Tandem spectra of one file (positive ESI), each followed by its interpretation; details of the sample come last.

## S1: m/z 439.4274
>60%: 74.0609 [C3H8NO+]; 102.1284 [C6H16N+]
25-60%: 439.4298 [precursor]
5-25%: 58.0660 [C3H8N+]; 59.0613 [C2H7N2+]; 60.0816 [C3H10N+]; 84.0817 [C5H10N+]; 87.0449 [C4H7O2+]
<5%: 53.9420; 67.0148; 72.9775; 75.0799; 91.9329; 138.1283 [C9H16N+]; 142.9810; 284.2942
Identity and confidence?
Tentatively CCCCCCCCCCCCCCCCCC(=O)NC1CC(C)(C)N(O)C(C)(C)C1 or a related isomer (C27H54N2O2, [M+H]+). Confidence 0.55. Retention time: 7.2 min.
Chance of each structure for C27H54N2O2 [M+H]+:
  55% CCCCCCCCCCCCCCCCCC(=O)NC1CC(C)(C)N(O)C(C)(C)C1
  45% none of these

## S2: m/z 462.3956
>60%: 59.0613; 88.1129 [C5H14N+]
25-60%: 444.3843 [C29H50NO2+ (loss of H2O)]; 462.3941 [precursor]
5-25%: 84.0817 [C5H10N+]; 91.9334; 101.9160; 126.0462; 154.0865 [C8H12NO2+]; 180.1029 [C10H14NO2+]; 209.1324 [C16H17+]; 445.3871
<5%: 50.9509; 58.0711
Identity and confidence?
Best ion formula, uncertain: C29H52NO3+. This scan alone may not settle the call. Confidence 0.89. Retention time: 7.2 min.

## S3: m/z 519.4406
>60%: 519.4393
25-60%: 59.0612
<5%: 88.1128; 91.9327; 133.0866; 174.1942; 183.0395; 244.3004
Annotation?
Best ion formula, uncertain: C31H60NaO4+. Another ion of the same compound would help confirm this. Retention time: 7.3 min.

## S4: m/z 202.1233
>60%: 202.1230 [precursor]
25-60%: 174.0917 [C11H12NO+ (loss of C2H4)]
<5%: 145.0888; 173.0837; 175.0953
Which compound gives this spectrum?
[M+H]+ of C13H15NO; best candidate, uncertain: 6-ethoxy-2,4-dimethylquinoline, CCOc1ccc2nc(C)cc(C)c2c1. Confidence 0.66. Retention time: 7.2 min.
Chance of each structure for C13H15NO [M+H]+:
  66% 6-ethoxy-2,4-dimethylquinoline, CCOc1ccc2nc(C)cc(C)c2c1
  34% none of these

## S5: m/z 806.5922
>60%: 184.0740 [C5H15NO4P+]
5-25%: 86.0972 [C5H12N+]; 91.9288
<5%: 60.0817; 91.9348; 125.0002 [C2H6O4P+]; 648.5129; 649.1296
Identity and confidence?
A weak lead: PC 35:1;O2, C43H84NO10P, [M+H]+. Confidence 0.56. Retention time: 6.9 min.

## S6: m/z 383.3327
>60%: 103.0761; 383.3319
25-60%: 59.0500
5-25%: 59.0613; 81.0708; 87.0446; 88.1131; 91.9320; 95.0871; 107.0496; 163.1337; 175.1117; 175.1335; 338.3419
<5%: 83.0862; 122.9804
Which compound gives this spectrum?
Best ion formula, uncertain: C27H43O+. This spectrum alone may not be enough to confirm it. Retention time: 7.2 min.

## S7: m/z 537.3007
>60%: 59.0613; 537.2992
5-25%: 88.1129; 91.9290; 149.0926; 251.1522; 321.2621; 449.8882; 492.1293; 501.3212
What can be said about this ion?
Low-mass fragments fit 149.0926 C5H13N2O3+, 88.1129 C5H14N+, 59.0613 C2H7N2+. Retention time: 7.0 min.

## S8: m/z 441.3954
>60%: 59.0613
25-60%: 57.0708 [C4H9+]; 71.0865 [C5H11+]; 85.1019 [C6H13+]; 101.0606 [C5H9O2+]; 111.0448 [C6H7O2+]; 129.0552 [C6H9O3+]
5-25%: 88.1127; 91.9311; 103.1324; 108.0314; 147.0653 [C6H11O4+]; 266.1581; 311.2607 [C19H35O3+ (loss of C8H18O)]
What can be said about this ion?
C27H53O4+; most likely C27H52O4 as [M+H]+. No structure assigned. Likely class: Fatty Acyls. Confidence 0.90. Retention time: 7.0 min.
Chance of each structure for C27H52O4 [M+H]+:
  14% CCCCCCCCCCCCCOC(=O)CCCCC(=O)OCCCCCCCC (in silico)
  86% none of these

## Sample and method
Species: Homo sapiens
MS platform: Q-Exactive
Study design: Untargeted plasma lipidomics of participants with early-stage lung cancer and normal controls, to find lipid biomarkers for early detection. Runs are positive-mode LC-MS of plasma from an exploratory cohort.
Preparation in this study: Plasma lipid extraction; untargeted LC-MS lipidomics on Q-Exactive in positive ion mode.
Material: plasma
Method: positive mode LC-MS, Q-Exactive
Clinical group: normal control
Project: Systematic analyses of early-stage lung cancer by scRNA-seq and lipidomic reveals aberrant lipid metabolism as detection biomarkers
